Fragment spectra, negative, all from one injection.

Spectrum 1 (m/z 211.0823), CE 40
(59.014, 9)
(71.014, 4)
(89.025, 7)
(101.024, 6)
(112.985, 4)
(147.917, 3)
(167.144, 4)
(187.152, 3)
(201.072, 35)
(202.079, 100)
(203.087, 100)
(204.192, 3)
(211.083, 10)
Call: Ion formula probably C7H15O7-. Much of the strong signal is not assigned to this ion. Observed at 215 s.

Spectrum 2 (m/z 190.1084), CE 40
(61.989, 100)
(98.062, 92) = C5H8NO- (loss of C3H8O3)
(122.617, 56)
(145.889, 62)
Call: Composition C8H16NO4-; not identified further. Observed at 216 s.

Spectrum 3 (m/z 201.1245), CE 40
(53.947, 2)
(58.030, 15) = C2H4NO-
(59.014, 100) = C2H3O2-
(70.880, 2)
(72.046, 4) = C3H6NO-
(84.046, 5) = C4H6NO-
(109.853, 2)
(157.036, 5)
(159.114, 4)
(183.115, 9)
(201.126, 18) = C9H17N2O3- (precursor)
Call: C9H17N2O3-; most likely C9H18N2O3 as [M-H]-. No structure assigned. The spectrum may be mixed. Observed at 217 s.
Structure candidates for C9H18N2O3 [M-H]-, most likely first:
CC(=O)NCCCCCN(O)C(C)=O (in silico) (12%)
N-[2-[acetyl(2-hydroxyethyl)amino]ethyl]-N-methylacetamide, CC(=O)N(C)CCN(CCO)C(C)=O (5%)
none of these (83%)

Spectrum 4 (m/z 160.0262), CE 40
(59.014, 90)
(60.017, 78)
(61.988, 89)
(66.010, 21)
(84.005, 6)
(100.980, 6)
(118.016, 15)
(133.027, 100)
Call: Mass differences fit C2H2O to 118.016. Low-mass fragments fit 59.014 C2H3O2-. Observed at 211 s.

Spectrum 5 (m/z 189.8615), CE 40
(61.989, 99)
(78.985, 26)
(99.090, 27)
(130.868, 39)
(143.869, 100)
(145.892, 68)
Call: Likely inorganic or metal-containing ion. Observed at 204 s.

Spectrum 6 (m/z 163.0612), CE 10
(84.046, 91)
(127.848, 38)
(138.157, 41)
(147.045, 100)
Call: Composition C6H11O5-; not identified further. Much of the strong signal is not assigned to this ion. Observed at 214 s.

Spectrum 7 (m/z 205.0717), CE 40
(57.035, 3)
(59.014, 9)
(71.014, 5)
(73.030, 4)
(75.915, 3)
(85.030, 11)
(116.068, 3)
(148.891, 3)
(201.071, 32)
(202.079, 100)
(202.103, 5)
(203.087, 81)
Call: Low-mass fragments fit 85.030 C4H5O2-, 71.014 C3H3O2-, 59.014 C2H3O2-. Observed at 212 s.

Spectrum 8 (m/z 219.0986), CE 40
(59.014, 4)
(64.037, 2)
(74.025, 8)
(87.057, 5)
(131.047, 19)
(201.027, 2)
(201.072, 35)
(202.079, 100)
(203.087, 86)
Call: Ion formula probably C8H15N2O5-. This ion alone may not settle the call. Much of the strong signal is not assigned to this ion. Observed at 216 s.

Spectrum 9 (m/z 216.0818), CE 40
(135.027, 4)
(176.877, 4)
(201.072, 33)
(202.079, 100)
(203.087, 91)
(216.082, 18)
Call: C16H10N-; most likely C16H11N as [M-H]-. No structure assigned. Observed at 210 s.

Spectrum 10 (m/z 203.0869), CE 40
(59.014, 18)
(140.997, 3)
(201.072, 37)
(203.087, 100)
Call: Ion formula probably C16H11-. Observed at 208 s.

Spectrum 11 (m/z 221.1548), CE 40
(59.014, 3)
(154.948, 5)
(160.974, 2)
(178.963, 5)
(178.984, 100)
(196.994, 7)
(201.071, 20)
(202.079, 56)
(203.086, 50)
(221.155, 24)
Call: Ion formula probably C14H21O2-. Much of the strong signal is not assigned to this ion. The spectrum may be mixed. Observed at 212 s.

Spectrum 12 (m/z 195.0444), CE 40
(77.984, 3)
(79.957, 41)
(80.965, 8) = HO3S-
(106.981, 14) = C2H3O3S- (loss of C3H8N2O)
(131.083, 4) = C5H11N2O2- (loss of O2S)
(177.132, 4)
(195.045, 100) = C5H11N2O4S- (precursor)
Call: C5H11N2O4S-; most likely C5H12N2O4S as [M-H]-. No structure assigned. Observed at 213 s.

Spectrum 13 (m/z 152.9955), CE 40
(66.809, 11)
(67.218, 12)
(70.144, 14)
(78.959, 84) = O3P- (loss of C3H6O2)
(122.079, 12)
(152.996, 100) = C3H6O5P- (precursor)
Call: Ion formula probably C3H6O5P-. Possibly formed in the source. Observed at 211 s.

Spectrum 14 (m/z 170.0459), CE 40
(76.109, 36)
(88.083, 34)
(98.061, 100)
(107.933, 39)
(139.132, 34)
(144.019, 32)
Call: Ion formula probably C7H8NO4-. Much of the strong signal is not assigned to this ion. Observed at 221 s.

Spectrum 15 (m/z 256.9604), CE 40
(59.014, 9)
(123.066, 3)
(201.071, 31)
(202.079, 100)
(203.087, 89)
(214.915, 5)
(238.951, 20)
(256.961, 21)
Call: Mass differences fit H2O to 238.951. Low-mass fragments fit 59.014 C2H3O2-. Observed at 220 s.

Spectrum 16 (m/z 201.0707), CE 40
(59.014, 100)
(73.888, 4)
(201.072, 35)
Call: Ion formula probably C16H9-. Possibly formed in the source. Much of the strong signal is not assigned to this ion. The spectrum may be mixed. Observed at 208 s.

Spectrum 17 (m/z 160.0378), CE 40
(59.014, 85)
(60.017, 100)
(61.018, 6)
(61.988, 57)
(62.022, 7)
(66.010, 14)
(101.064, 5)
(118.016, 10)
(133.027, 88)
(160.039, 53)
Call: Ion formula probably C5H2N7-. The call may need more than this one scan. Much of the strong signal is not assigned to this ion. The spectrum may be mixed. Observed at 210 s.

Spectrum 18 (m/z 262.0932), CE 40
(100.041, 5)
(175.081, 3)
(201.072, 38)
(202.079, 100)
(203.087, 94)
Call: Composition C10H16NO7-; not identified further. This ion alone may not settle the call. Much of the strong signal is not assigned to this ion. Observed at 216 s.

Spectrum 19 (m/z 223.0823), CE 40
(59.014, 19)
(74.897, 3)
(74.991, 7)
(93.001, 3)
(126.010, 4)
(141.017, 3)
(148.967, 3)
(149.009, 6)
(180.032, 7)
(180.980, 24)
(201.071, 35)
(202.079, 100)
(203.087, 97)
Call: Ion formula probably C8H15O7-. This ion alone may not settle the call. Much of the strong signal is not assigned to this ion. The spectrum may be mixed. Observed at 214 s.

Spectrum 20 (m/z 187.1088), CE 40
(65.986, 14)
(89.024, 80) = C3H5O3- (loss of C5H10N2)
(116.158, 19)
(129.825, 17)
(145.099, 51) = C6H13N2O2- (loss of C2H2O)
(187.109, 100) = C8H15N2O3- (precursor)
Call: C8H15N2O3-; most likely C8H16N2O3 as [M-H]-. No structure assigned. Observed at 215 s.
Structure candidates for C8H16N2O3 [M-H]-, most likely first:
N-alpha-acetyllysine, CC(=O)NC(CCCCN)C(=O)O (30%)
none of these (70%)

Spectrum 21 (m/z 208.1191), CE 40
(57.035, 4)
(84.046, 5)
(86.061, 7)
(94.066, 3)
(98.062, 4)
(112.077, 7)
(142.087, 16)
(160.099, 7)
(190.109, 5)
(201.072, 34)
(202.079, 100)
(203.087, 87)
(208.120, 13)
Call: Ion formula probably C8H18NO5-. Much of the strong signal is not assigned to this ion. Observed at 213 s.

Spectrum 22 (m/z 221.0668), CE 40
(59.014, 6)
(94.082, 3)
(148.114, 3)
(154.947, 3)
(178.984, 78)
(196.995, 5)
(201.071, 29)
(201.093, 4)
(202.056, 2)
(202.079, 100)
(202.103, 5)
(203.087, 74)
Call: Ion formula probably C8H13O7-. The call may need more than this one scan. Much of the strong signal is not assigned to this ion. Observed at 206 s.

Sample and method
MS platform: Thermo Orbitrap Exploris 120
Preparation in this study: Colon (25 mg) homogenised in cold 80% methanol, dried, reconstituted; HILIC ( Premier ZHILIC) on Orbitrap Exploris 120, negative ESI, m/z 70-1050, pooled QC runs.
Run type: pooled QC
This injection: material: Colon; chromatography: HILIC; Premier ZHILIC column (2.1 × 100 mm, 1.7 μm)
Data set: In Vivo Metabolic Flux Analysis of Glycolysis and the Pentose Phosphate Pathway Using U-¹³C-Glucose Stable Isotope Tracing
